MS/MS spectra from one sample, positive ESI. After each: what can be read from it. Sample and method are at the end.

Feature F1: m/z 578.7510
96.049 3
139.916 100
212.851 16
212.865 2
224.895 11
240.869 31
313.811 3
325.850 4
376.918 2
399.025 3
Likely inorganic or metal-containing ion. Retention time: 0.4 min.

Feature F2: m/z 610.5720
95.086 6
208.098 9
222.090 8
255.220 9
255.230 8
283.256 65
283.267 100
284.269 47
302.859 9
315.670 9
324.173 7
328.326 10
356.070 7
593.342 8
Best ion formula, uncertain: C38H76NO4+. Retention time: 11.9 min.

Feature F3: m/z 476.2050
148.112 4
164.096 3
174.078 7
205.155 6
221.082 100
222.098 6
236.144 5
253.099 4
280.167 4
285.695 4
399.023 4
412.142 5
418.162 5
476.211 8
Best ion formula, uncertain: C28H30NO6+. Retention time: 3.6 min.
Peak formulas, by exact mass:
476.211 C28H30NO6+ (precursor)
418.162 C25H24NO5+
236.144 C17H18N+
222.098 C8H16NO6+
221.082 C12H13O4+

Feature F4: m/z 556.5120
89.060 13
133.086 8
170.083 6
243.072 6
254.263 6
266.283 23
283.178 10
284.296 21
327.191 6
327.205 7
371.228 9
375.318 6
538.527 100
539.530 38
Likely inorganic or metal-containing ion. Retention time: 13.4 min.

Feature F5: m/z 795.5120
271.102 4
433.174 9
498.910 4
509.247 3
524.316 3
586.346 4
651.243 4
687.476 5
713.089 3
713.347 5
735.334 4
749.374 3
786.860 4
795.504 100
Best ion formula, uncertain: C38H76NaO15+. This ion alone may not settle the call. Retention time: 10.1 min.

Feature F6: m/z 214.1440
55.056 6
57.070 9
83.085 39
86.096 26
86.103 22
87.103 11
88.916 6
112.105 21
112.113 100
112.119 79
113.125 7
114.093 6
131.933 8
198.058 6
C11H20NO3+; most likely C11H19NO3 as [M+H]+. No structure assigned. Retention time: 3.5 min.
Peak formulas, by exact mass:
112.113 C7H14N+
86.096 C5H12N+
83.085 C6H11+
57.070 C4H9+

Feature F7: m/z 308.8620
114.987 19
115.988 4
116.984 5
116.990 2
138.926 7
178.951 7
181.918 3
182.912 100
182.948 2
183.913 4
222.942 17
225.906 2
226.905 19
Likely inorganic or metal-containing ion. Retention time: 0.4 min.

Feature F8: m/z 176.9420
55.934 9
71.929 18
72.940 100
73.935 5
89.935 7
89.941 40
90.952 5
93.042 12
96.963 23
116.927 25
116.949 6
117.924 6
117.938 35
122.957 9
Likely inorganic or metal-containing ion. Retention time: 17.5 min.

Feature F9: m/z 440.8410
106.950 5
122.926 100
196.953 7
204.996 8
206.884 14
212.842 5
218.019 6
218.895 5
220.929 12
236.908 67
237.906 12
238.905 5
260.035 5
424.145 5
Likely inorganic or metal-containing ion. Retention time: 0.4 min.

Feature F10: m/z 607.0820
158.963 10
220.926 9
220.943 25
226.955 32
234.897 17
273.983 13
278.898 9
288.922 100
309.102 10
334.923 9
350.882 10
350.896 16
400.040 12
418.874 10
Likely inorganic or metal-containing ion. Retention time: 16.5 min.

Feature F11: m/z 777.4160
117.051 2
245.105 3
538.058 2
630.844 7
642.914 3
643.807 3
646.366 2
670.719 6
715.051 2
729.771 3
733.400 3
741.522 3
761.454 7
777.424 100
Best ion formula, uncertain: C36H66NaO16+. This ion alone may not settle the call. Retention time: 6.8 min.

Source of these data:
Source given for the study: cover crops
Preparation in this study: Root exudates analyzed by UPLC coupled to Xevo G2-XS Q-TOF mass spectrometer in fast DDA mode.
Sample: material: root exudate
Data set: CoverCrop RootExudates LCMS/MS DDA
Keywords: cover crops
